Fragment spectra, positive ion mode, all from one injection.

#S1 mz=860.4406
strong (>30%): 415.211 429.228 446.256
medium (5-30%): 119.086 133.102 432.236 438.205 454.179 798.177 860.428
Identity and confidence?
Fragments with one fitting formula: 133.102 C10H13+, 119.086 C9H11+. Retention time: 52 s.

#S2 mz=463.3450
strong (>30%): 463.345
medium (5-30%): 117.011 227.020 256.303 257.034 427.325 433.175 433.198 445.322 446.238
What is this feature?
Losses from the precursor: 2 H2O to 427.325. Retention time: 60 s.

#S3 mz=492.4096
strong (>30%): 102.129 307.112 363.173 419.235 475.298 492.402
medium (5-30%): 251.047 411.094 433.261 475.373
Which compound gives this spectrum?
Fragments with one fitting formula: 102.129 C6H16N+. Retention time: 173 s.

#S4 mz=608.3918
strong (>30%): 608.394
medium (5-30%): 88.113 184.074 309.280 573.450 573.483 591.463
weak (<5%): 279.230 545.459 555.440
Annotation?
Tentatively the lipid PC 22:1;O (C30H59NO9P, [M]+). Retention time: 170 s.

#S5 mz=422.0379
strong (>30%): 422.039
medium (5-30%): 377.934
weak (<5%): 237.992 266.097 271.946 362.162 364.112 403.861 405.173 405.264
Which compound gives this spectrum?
Ion formula C16H15F2KN3O4S+; adduct and structure open. Another ion of the same compound would help confirm this. Retention time: 28 s.

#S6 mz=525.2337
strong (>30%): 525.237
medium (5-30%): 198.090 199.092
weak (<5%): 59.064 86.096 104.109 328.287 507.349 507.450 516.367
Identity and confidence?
Fragments with one fitting formula: 86.096 C5H12N+. Retention time: 116 s.

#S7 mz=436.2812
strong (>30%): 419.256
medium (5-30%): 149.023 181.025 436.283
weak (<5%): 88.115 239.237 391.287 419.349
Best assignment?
Losses from the precursor: NH3 to 419.256. Ranked ion formulas (unconfirmed): C21H43NO6P+, score 0.60; C23H38N3O5+, score 0.31. Assuming C21H43NO6P+: assigned ions: 419.256 C21H40O6P+, 181.025 C5H10O5P+, 149.023 C8H5O3+. Retention time: 164 s.

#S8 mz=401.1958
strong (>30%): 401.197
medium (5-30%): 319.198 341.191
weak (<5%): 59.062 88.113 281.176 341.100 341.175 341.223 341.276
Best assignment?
Losses from the precursor: C2H4O2 to 341.175. Fragments with one fitting formula: 88.113 C5H14N+. Retention time: 112 s.

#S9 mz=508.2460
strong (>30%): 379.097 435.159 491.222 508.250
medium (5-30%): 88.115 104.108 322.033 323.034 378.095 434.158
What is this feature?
Losses from the precursor: NH3 to 491.222. Ranked ion formulas (unconfirmed): C25H38N3O6S+, score 0.25. Retention time: 127 s.

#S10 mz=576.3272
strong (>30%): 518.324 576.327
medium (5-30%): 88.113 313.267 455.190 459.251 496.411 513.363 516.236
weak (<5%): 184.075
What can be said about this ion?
Fragments with one fitting formula: 88.113 C5H14N+. Ranked ion formulas (unconfirmed): C26H52NNaO9P+, score 0.39. Retention time: 87 s.

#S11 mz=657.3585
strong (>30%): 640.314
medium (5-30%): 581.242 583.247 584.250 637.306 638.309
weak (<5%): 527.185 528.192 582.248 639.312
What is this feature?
No confident match or formula. Retention time: 153 s.

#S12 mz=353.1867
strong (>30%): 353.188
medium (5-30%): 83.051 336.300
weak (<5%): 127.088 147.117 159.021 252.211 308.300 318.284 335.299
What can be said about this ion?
Tentative composition C21H25N2O3+. This scan alone may not settle the call. Retention time: 124 s.

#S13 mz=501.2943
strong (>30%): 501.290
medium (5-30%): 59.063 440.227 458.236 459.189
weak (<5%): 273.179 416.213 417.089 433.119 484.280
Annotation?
No confident match or formula. Retention time: 82 s.

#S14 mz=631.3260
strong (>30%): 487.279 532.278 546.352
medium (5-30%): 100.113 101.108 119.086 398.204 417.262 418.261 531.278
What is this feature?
Fragments with one fitting formula: 119.086 C9H11+, 101.108 C5H13N2+, 100.113 C6H14N+. Retention time: 138 s.

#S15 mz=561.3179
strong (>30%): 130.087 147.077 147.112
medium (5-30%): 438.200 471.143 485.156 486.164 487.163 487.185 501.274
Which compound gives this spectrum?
Fragments with one fitting formula: 147.112 C6H15N2O2+, 130.087 C6H12NO2+. Retention time: 41 s.

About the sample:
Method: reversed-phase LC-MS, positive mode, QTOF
Run type: pooled QC
Dataset: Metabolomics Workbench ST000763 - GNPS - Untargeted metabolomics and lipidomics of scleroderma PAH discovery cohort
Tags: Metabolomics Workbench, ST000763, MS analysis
